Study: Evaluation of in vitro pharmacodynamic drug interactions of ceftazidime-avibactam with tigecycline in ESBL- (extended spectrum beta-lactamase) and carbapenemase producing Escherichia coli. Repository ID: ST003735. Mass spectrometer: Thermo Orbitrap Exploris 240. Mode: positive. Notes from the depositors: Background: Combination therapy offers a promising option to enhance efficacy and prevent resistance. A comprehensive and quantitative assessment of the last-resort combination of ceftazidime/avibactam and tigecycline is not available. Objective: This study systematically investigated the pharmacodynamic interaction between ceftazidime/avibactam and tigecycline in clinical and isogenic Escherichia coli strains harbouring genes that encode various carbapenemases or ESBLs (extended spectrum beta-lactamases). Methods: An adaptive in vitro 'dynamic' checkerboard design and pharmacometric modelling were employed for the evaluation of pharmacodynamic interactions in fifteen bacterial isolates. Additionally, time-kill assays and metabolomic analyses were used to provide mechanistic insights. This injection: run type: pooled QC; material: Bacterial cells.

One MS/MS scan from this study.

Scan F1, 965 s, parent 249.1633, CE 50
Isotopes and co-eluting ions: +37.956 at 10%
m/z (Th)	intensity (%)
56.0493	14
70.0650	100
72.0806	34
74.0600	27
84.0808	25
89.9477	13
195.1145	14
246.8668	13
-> Small ions: 84.0808 C5H10N+, 74.0600 C3H8NO+, 72.0806 C4H10N+, 70.0650 C4H8N+, 56.0493 C3H6N+. Often a marker: 84.0808 (lysine or pipecolate immonium), 70.0650 (proline immonium); isomers are possible.
